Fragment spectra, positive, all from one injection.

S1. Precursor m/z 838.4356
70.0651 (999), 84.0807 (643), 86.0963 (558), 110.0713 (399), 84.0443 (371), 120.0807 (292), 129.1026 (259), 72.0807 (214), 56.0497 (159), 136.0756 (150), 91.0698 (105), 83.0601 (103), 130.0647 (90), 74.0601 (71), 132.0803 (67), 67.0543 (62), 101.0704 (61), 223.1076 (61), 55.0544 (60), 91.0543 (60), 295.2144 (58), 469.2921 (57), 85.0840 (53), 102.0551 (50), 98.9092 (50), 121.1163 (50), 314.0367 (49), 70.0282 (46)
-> Small ions: 132.0803 C9H10N+, 130.0647 C9H8N+, 110.0713 C5H8N3+, 102.0551 C4H8NO2+, 101.0704 C4H9N2O+, 91.0543 C7H7+, 86.0963 C5H12N+, 84.0807 C5H10N+, 84.0443 C4H6NO+, 83.0601 C4H7N2+, 74.0601 C3H8NO+, 72.0807 C4H10N+, 70.0651 C4H8N+, 67.0543 C5H7+, 56.0497 C3H6N+, 55.0544 C4H7+. Possible markers: 110.0713 (histidine immonium), 86.0963 (leucine or isoleucine immonium), 84.0807 (lysine or pipecolate immonium). Retention 5.7 min.

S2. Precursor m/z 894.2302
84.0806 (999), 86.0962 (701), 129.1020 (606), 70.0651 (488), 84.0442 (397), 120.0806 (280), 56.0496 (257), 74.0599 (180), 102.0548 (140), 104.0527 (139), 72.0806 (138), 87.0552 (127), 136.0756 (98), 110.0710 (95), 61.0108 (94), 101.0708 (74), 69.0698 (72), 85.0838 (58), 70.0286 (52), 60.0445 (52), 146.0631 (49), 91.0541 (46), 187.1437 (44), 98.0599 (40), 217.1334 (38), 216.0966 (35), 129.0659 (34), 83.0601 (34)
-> Small ions: 110.0710 C5H8N3+, 102.0548 C4H8NO2+, 101.0708 C4H9N2O+, 87.0552 C3H7N2O+, 86.0962 C5H12N+, 84.0806 C5H10N+, 84.0442 C4H6NO+, 74.0599 C3H8NO+, 72.0806 C4H10N+, 70.0651 C4H8N+, 70.0286 C3H4NO+, 69.0698 C5H9+, 60.0445 C2H6NO+, 56.0496 C3H6N+. Possible markers: 86.0962 (leucine or isoleucine immonium), 84.0806 (lysine or pipecolate immonium), 84.0442 (glutamate or glutamine fragment). Retention 5.7 min.

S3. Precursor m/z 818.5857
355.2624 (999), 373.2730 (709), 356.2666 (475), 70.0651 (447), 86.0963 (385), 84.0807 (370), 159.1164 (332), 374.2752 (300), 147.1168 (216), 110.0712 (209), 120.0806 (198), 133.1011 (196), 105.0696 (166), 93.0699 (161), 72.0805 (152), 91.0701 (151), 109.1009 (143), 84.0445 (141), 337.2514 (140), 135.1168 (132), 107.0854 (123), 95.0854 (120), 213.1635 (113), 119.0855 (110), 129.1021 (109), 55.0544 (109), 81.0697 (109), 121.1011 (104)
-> Small ions: 159.1164 C12H15+, 147.1168 C11H15+, 135.1168 C10H15+, 133.1011 C10H13+, 121.1011 C9H13+, 119.0855 C9H11+, 110.0712 C5H8N3+, 109.1009 C8H13+, 107.0854 C8H11+, 105.0696 C8H9+, 95.0854 C7H11+, 93.0699 C7H9+, 86.0963 C5H12N+, 84.0807 C5H10N+, 84.0445 C4H6NO+, 81.0697 C6H9+, 72.0805 C4H10N+, 70.0651 C4H8N+, 55.0544 C4H7+. Possible markers: 110.0712 (histidine immonium), 86.0963 (leucine or isoleucine immonium), 84.0807 (lysine or pipecolate immonium). Retention 5.7 min.

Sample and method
Species: Mus musculus
MS platform: Q Exactive
Extract: 70% methanol
Material: liver
Title: BAAT knockout mouse metabolome
